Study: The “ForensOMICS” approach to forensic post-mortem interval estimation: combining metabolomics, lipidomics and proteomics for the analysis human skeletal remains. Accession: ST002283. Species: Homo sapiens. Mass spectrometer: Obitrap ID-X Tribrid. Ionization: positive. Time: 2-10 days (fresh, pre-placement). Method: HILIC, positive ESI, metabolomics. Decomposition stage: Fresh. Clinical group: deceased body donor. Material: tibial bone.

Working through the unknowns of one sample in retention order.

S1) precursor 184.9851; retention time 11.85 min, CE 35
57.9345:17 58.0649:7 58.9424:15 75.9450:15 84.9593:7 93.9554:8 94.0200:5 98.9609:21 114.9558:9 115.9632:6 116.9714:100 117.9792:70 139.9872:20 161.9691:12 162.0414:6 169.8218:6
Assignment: Reads as inorganic or metal-containing ion.

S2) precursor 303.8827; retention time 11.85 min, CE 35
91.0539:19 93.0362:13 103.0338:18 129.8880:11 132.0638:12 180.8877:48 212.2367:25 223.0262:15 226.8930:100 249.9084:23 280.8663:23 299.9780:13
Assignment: Reads as inorganic or metal-containing ion.

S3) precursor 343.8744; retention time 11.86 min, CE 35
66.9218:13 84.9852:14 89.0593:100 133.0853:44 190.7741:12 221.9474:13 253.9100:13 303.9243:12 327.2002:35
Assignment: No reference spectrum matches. Formula: undetermined. The spectrum may be mixed.

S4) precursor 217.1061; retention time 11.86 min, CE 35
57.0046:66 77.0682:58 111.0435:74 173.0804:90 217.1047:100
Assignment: Ion C10H17O5+, likely [M+H]+ of C10H16O5; structure open. This scan alone may not settle the call.
Structure candidates, most likely first: 30% Lactone G (AA-DEG), O=C1CCCCC(=O)OCCOCCO1 as [M+H]+; 12% bis(2-hydroxyethyl) hexanedioate, O=C(CCCCC(=O)OCCO)OCCO as [M+H-H2O]+; 58% not listed

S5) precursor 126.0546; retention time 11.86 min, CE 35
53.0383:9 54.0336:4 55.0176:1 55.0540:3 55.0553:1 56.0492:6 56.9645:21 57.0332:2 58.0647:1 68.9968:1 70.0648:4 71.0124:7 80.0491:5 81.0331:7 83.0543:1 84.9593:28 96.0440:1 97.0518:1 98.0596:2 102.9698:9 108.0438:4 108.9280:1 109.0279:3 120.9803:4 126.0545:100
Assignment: Ion C6H8NO2+, likely [M+H]+ of C6H7NO2; structure open.

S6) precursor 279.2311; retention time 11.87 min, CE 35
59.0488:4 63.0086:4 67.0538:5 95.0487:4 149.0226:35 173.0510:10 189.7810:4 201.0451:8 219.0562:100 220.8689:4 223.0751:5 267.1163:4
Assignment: The ion is C18H31O2+. This scan alone may not settle the call. The spectrum may be mixed.

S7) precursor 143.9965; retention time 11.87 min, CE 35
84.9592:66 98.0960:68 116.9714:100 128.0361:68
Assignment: Reads as inorganic or metal-containing ion. This scan alone may not settle the call.

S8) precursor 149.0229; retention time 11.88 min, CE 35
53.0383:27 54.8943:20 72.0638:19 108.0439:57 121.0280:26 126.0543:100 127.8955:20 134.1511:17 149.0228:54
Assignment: Ion formula probably C8H5O3+. Some main peaks are unassigned, so the spectrum may be mixed. The spectrum may be mixed.

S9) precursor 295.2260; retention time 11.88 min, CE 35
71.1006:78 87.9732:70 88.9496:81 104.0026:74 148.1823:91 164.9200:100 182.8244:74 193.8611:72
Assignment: The ion is C18H31O3+. This scan alone may not settle the call. Some main peaks are unassigned, so the spectrum may be mixed.

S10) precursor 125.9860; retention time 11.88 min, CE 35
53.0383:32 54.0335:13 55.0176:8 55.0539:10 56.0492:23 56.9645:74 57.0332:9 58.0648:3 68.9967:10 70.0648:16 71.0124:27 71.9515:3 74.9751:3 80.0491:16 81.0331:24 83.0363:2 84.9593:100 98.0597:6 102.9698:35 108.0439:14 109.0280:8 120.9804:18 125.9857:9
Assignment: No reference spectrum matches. Formula: undetermined. The spectrum may be mixed.

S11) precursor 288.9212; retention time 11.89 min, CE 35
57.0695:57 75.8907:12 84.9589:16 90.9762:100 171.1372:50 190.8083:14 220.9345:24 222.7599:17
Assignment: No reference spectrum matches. Formula: undetermined.

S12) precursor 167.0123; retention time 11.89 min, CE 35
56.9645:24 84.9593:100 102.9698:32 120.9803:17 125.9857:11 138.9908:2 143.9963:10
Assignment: Reads as inorganic or metal-containing ion.

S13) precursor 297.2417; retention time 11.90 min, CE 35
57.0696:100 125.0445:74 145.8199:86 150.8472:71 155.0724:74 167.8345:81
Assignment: Ion formula probably C18H33O3+. Some main peaks are unassigned, so the spectrum may be mixed.

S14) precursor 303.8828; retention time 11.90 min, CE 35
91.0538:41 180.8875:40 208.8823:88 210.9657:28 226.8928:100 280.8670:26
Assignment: Reads as inorganic or metal-containing ion. The spectrum may be mixed.

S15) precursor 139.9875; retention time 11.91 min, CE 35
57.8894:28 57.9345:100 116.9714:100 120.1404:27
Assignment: Reads as inorganic or metal-containing ion.

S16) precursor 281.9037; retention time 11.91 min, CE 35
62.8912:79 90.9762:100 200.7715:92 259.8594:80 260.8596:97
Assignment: Reads as inorganic or metal-containing ion.

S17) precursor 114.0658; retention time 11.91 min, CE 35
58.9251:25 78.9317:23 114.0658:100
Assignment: Ion formula probably C4H8N3O+. This scan alone may not settle the call.

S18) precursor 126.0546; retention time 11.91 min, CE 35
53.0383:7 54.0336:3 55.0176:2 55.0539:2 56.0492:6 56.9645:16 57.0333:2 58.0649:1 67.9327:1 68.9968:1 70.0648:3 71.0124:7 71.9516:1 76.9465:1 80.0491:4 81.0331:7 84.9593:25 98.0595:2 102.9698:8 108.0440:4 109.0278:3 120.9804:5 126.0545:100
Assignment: Peaks explained: 108.0440 C6H6NO+, 81.0331 C5H5O+, 80.0491 C5H6N+, 71.0124 C3H3O2+, 56.0492 C3H6N+, 53.0383 C4H5+. Ion C6H8NO2+, likely [M+H]+ of C6H7NO2; structure open.

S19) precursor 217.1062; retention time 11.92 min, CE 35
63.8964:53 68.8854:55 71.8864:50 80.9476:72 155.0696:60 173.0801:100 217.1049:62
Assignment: Ion formula probably C10H17O5+. This scan alone may not settle the call. Some main peaks are unassigned, so the spectrum may be mixed.
